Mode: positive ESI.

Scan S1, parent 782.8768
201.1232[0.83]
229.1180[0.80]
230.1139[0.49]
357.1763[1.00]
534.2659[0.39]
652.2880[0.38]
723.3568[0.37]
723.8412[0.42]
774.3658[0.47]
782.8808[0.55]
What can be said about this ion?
Unassigned.

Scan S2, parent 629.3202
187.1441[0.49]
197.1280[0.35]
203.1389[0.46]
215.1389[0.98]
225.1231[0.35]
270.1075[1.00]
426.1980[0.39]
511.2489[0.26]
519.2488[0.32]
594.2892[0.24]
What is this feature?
No confident match or formula.

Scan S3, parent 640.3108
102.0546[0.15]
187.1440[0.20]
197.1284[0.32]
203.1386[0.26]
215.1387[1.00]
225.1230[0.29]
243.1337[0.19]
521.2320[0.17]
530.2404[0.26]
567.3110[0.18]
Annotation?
By mass alone: 102.0546 C4H8NO2+.

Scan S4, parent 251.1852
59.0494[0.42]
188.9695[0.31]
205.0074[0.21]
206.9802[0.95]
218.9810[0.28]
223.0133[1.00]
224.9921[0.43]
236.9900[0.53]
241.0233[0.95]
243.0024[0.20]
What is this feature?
Best ion formula, uncertain: C12H27O5+. The call may need more than this one scan. Much of the strong signal is not assigned to this ion.

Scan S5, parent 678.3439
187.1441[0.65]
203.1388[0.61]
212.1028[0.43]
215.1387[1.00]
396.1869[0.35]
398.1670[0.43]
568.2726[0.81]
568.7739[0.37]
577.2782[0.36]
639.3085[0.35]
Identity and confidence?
No confident match or formula.

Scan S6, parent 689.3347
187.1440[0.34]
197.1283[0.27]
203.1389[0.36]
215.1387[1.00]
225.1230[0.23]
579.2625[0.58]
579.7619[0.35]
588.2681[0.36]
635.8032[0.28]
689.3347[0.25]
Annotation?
Not annotated.

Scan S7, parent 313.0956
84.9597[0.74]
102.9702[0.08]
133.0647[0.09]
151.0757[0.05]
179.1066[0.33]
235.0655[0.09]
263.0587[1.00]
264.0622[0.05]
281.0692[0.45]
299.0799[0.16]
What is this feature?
Mass differences fit CH4O to 281.0692. By mass alone: 151.0757 C9H11O2+.

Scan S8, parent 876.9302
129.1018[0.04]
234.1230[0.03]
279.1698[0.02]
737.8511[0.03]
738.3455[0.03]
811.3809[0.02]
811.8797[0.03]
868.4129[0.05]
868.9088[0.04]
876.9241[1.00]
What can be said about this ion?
By mass alone: 129.1018 C6H13N2O+.

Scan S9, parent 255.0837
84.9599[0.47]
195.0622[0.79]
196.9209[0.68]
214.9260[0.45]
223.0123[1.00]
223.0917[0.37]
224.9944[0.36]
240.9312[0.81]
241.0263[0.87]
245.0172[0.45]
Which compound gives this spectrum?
Mass differences fit C2H4O2 to 195.0622.

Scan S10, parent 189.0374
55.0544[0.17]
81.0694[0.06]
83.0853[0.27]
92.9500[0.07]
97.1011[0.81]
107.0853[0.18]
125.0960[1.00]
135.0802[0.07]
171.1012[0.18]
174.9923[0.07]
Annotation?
No confident match or formula.

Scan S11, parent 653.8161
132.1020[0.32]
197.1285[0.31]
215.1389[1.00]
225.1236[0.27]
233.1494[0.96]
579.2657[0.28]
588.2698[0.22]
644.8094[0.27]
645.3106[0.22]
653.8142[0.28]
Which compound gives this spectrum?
By mass alone: 132.1020 C6H14NO2+.

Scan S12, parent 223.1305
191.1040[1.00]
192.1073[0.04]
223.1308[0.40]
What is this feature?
Best ion formula, uncertain: C11H20NaO3+. Confidence 0.89.
Annotated peaks: 191.1040 = C10H16NaO2+ (loss of CH4O); 223.1308 = C11H20NaO3+ (precursor)
Ranked candidates for C11H20O3 [M+Na]+: 5-hydroxy-2-methoxy-2,6,6-trimethylhept-4-en-3-one, COC(C)(C)C(=O)C=C(O)C(C)(C)C: 0.18; other: 0.82

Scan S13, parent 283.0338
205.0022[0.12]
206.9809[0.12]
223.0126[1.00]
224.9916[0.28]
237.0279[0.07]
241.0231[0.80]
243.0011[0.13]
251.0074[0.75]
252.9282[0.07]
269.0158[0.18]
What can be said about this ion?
Reads as metal adduct ion. Confidence 0.59.

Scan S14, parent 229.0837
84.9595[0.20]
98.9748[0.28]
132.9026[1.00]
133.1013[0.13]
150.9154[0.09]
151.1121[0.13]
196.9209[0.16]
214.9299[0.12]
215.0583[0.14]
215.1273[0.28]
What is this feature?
Composition C9H18KO4+; not identified further. This ion alone may not settle the call.

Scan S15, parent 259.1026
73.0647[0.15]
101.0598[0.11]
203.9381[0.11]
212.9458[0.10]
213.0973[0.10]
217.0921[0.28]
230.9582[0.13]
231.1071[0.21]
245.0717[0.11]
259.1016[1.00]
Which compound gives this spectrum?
Mass differences fit CO to 231.1071, C2H2O to 217.0921, CH2O2 to 213.0973.

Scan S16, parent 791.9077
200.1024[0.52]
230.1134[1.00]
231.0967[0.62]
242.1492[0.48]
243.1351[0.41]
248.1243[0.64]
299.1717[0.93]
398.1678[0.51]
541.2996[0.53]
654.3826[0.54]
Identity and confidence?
No confident match or formula.

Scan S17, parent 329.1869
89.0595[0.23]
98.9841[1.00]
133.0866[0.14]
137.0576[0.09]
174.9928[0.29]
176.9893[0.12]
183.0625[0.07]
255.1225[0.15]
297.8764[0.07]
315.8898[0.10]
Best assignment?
By mass alone: 89.0595 C4H9O2+. Commonly read as 89.0595 (polyethylene glycol unit), though other structures fit.

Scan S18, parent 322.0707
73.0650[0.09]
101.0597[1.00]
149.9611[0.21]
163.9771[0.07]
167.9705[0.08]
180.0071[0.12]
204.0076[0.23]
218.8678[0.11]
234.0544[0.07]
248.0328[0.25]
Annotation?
By mass alone: 101.0597 C5H9O2+, 73.0650 C4H9O+.

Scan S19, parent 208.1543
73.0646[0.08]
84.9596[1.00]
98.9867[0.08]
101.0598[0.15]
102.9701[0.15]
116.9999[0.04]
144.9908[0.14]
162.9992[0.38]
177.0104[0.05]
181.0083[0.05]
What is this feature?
C9H22NO4+; most likely C9H18O4 as [M+NH4]+. No structure assigned. Much of the strong signal is not assigned to this ion.

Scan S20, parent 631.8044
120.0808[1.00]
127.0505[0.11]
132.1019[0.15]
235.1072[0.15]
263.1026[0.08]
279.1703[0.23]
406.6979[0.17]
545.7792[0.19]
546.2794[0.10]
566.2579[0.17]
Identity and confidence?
By mass alone: 132.1019 C6H14NO2+, 127.0505 C5H7N2O2+, 120.0808 C8H10N+. Commonly read as 120.0808 (phenylalanine immonium), though other structures fit.

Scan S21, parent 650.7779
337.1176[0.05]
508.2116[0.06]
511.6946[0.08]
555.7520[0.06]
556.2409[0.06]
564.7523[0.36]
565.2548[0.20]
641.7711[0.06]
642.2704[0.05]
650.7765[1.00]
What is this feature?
Unassigned.

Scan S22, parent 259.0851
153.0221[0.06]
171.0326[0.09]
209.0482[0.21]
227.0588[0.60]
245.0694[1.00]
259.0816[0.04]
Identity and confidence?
Reads as metal adduct ion. Confidence 0.89.

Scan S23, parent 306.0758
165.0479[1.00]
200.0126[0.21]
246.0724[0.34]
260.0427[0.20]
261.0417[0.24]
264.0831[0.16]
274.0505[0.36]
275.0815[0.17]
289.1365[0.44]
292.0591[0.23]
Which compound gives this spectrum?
Reads as iron adduct ion (FeC12H21NO3Na+). Confidence 0.79.

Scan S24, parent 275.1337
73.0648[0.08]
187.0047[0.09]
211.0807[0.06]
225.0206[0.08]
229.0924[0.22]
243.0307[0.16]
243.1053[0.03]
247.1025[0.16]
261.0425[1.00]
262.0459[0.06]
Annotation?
Mass differences fit C2H4 to 247.1025, C2H6O to 229.0924. By mass alone: 73.0648 C4H9O+.

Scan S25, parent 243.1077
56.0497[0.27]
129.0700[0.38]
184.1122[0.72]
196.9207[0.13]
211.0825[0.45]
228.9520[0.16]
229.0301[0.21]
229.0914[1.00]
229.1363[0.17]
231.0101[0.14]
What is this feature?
Mass differences fit CH4O to 211.0825. By mass alone: 56.0497 C3H6N+.

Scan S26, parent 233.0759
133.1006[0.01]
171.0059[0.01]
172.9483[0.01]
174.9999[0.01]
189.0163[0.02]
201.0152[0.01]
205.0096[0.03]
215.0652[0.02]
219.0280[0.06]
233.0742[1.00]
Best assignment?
Mass differences fit H2O to 215.0652. By mass alone: 133.1006 C10H13+.

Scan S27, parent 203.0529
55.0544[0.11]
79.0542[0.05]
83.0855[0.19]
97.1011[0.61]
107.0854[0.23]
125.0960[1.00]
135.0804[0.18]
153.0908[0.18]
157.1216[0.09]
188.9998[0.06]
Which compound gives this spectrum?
Best ion formula, uncertain: C6H12NaO6+. The call may need more than this one scan. Much of the strong signal is not assigned to this ion.

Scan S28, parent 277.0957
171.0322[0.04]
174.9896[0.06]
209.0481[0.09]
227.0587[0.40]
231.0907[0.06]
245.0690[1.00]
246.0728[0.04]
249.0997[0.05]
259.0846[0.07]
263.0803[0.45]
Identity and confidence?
Reads as metal adduct ion. Confidence 0.63.

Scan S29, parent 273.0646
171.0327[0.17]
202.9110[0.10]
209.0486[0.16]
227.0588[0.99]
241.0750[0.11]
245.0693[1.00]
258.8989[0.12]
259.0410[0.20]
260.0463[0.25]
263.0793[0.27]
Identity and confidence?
Candidate ion formulas, none certain: C8H19O6P2+, score 0.20. Mass differences fit CO to 245.0693, CH2O2 to 227.0588, CH2O2 + H2O to 209.0486.

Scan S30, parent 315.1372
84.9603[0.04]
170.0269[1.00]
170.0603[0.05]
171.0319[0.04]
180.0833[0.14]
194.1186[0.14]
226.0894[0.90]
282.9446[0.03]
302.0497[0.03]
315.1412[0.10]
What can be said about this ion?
Candidate ion formulas, none certain: C14H23N2O4S+, score 0.41.

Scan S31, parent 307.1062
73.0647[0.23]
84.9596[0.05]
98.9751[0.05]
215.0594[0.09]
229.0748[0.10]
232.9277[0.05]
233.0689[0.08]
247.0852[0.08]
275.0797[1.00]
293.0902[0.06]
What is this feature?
Mass differences fit CH4O to 275.0797. By mass alone: 73.0647 C4H9O+.

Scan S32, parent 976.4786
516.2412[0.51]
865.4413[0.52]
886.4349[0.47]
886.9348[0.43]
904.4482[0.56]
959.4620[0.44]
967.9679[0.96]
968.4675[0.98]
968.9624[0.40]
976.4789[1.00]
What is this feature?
No annotation.

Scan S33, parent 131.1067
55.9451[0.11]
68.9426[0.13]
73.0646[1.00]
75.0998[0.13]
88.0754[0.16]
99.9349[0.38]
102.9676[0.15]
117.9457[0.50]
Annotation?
By mass alone: 88.0754 C4H10NO+, 73.0646 C4H9O+.

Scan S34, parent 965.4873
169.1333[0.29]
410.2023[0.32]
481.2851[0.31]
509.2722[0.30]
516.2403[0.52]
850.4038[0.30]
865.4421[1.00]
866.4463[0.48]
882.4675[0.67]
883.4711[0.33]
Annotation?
By mass alone: 169.1333 C9H17N2O+.
